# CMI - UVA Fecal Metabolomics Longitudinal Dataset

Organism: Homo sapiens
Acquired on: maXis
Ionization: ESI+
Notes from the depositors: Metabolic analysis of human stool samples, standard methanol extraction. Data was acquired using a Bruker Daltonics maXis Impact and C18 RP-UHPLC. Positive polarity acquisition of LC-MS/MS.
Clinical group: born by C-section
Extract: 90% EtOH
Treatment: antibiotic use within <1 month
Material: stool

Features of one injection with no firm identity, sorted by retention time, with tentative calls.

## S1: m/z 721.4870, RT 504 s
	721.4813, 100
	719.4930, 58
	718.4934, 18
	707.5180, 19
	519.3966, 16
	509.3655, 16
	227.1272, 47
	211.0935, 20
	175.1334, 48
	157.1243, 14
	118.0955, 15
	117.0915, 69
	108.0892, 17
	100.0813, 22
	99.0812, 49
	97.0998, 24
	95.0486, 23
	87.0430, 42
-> Tentative composition C39H70NaO10+. Another ion of the same compound would help confirm this.

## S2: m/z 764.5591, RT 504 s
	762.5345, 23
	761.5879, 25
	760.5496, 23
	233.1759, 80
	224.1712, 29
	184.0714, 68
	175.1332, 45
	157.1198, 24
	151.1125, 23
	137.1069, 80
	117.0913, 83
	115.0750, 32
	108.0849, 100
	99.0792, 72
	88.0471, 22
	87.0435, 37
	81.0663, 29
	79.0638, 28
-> Tentative composition C44H79NO7P+.

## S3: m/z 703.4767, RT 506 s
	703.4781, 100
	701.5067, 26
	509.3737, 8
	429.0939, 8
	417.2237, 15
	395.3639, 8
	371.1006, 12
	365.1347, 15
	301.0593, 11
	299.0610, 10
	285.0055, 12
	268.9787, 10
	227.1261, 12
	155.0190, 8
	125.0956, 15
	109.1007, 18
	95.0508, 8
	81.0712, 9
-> Fragments with one fitting formula: 125.0956 C8H13O+, 109.1007 C8H13+.

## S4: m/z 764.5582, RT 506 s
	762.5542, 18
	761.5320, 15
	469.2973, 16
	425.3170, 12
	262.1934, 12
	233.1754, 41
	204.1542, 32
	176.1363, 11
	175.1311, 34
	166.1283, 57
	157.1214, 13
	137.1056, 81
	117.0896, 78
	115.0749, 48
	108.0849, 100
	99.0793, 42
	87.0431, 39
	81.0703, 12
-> Fragments with one fitting formula: 115.0749 C6H11O2+, 81.0703 C6H9+.

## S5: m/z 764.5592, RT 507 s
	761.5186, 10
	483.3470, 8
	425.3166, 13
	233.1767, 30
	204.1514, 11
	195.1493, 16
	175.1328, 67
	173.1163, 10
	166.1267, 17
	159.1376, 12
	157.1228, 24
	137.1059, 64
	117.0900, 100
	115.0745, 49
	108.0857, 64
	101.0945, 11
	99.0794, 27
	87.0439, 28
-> Fragments with one fitting formula: 159.1376 C9H19O2+, 87.0439 C4H7O2+.

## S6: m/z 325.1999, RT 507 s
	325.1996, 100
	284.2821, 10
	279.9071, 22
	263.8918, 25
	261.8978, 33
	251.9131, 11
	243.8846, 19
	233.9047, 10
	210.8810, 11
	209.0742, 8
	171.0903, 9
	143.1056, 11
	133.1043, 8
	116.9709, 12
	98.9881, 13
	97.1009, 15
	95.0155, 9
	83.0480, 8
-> Fragments with one fitting formula: 97.1009 C7H13+.

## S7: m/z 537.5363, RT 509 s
	537.5386, 21 = C34H69N2O2+ (precursor)
	535.3975, 6
	534.3819, 4
	300.3062, 8
	299.3055, 43 = C18H39N2O+
	283.2849, 10
	282.2793, 100 = C18H36NO+
	281.2957, 28
-> [M+H]+ of C34H68N2O2; a weak lead is N-[2-(hexadecanoylamino)ethyl]hexadecanamide, CCCCCCCCCCCCCCCC(=O)NCCNC(=O)CCCCCCCCCCCCCCC or something close to it. Likely class: Fatty Acyls.
Chance of each structure for C34H68N2O2 [M+H]+: N-[2-(hexadecanoylamino)ethyl]hexadecanamide, CCCCCCCCCCCCCCCC(=O)NCCNC(=O)CCCCCCCCCCCCCCC (0.65) | other (0.35)

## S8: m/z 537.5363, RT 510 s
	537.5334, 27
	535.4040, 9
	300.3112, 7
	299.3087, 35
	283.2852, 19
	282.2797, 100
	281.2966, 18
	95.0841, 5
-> Composition C34H69N2O2+; not identified further. This scan alone may not settle the call.

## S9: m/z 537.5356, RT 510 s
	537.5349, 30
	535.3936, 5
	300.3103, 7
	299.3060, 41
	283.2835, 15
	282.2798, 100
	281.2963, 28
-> Composition C34H69N2O2+; not identified further. This scan alone may not settle the call.

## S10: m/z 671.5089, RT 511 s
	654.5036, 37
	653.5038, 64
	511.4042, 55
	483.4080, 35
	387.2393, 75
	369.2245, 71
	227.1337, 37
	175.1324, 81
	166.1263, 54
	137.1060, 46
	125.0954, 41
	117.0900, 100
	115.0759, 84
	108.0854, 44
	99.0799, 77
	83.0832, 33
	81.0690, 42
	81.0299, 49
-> Tentative composition C38H71O9+.

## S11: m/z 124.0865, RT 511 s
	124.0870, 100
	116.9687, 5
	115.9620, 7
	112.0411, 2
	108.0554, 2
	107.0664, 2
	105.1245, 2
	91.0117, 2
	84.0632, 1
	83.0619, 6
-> Composition C6H10N3+; not identified further. This scan alone may not settle the call.

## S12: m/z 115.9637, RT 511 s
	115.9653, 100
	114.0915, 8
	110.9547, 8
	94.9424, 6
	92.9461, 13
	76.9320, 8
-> Likely inorganic or metal-containing ion.

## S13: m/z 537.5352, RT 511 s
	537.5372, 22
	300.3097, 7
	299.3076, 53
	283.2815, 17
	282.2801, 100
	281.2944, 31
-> Composition C34H69N2O2+; not identified further. This scan alone may not settle the call.

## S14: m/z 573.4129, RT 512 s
	573.4140, 100 = C33H58NaO6+ (precursor)
	571.4379, 4
	558.4742, 5
	552.5021, 4
	536.9884, 4
	320.1874, 6
	319.1860, 11 = C17H28NaO4+
	318.1802, 16 = C17H27NaO4+•
	317.1723, 79 = C17H26NaO4+
	317.1218, 4
	315.1514, 4
	292.2004, 4
	291.1941, 4 = C18H27O3+
	253.0311, 5
	242.1499, 4
	149.1331, 5
	133.1010, 5 = C10H13+
	83.0851, 4 = C6H11+
-> Tentative composition C33H58NaO6+. This scan alone may not settle the call.

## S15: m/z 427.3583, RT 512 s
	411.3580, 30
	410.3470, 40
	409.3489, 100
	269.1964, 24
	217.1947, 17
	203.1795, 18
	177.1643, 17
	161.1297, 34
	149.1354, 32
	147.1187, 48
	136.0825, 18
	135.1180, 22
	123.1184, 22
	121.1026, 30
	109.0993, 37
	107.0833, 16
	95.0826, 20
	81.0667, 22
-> Composition C29H47O2+; not identified further. This scan alone may not settle the call. Much of the strong signal is not assigned to this ion.

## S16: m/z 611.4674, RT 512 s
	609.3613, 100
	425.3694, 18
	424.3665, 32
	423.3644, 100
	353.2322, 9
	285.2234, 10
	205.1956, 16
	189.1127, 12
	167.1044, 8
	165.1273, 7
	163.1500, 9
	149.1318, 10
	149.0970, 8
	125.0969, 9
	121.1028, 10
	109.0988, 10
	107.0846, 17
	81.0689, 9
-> Composition C39H63O5+; not identified further. This scan alone may not settle the call.

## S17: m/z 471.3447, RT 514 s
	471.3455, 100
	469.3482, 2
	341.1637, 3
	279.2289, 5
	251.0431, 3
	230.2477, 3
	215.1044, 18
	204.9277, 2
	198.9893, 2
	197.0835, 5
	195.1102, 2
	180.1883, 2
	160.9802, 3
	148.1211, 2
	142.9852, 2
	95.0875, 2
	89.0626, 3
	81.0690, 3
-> Tentative composition C28H48NaO4+.

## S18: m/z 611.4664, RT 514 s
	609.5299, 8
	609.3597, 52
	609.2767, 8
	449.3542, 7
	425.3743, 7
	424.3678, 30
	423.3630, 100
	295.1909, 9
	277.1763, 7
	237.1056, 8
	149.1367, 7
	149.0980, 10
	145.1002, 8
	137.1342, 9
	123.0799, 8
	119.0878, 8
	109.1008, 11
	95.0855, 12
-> Tentative composition C39H63O5+.

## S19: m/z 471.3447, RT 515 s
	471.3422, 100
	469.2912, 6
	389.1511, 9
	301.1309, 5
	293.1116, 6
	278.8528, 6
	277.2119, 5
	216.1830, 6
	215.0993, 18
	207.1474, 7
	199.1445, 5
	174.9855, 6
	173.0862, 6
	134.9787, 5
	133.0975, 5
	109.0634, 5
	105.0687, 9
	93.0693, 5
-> Tentative composition C28H48NaO4+.

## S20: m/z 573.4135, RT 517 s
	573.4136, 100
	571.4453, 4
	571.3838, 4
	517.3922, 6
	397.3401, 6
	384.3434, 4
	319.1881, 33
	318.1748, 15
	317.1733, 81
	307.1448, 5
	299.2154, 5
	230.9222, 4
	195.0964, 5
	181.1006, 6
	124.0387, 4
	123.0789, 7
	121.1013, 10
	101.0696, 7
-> Tentative composition C33H58NaO6+. This scan alone may not settle the call.

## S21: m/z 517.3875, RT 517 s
	517.3867, 100 = C30H54NaO5+ (precursor)
	515.3725, 11
	236.1688, 3
	235.1319, 10 = C14H19O3+
	234.1174, 7
	233.1148, 77 = C12H18NaO3+
	169.0891, 3
	101.0587, 4 = C5H9O2+
-> Tentative composition C30H54NaO5+. This scan alone may not settle the call.

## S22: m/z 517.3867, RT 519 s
	517.3822, 78 = C30H54NaO5+ (precursor)
	515.3694, 17
	261.1448, 7 = C14H22NaO3+
	235.1308, 7 = C12H20NaO3+
	234.1211, 10
	233.1148, 100 = C12H18NaO3+
	148.9906, 5
	77.0401, 4
-> Ion C30H54NaO5+, likely [M+Na]+ of C30H54O5; structure open. This scan alone may not settle the call.

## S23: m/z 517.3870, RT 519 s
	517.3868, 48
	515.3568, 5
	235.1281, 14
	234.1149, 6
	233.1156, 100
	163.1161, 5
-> Composition C30H54NaO5+; not identified further. This scan alone may not settle the call.

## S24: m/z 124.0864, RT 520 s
	124.0863, 100 = C6H10N3+ (precursor)
	116.9706, 3
	107.0604, 4 = C6H7N2+ (loss of NH3)
	85.0304, 2
	84.9441, 4
	83.0600, 7 = C4H7N2+ (loss of C2H3N)
	81.0564, 5
	80.9285, 6
-> Composition C6H10N3+; not identified further. Likely class: Diazines. This scan alone may not settle the call.

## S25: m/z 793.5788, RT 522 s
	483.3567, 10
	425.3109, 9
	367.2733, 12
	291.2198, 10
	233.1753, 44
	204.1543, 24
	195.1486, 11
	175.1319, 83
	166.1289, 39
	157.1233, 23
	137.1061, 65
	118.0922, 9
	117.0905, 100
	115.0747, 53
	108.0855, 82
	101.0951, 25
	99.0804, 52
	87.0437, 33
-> Fragments with one fitting formula: 117.0905 C6H13O2+, 115.0747 C6H11O2+, 99.0804 C6H11O+, 87.0437 C4H7O2+.
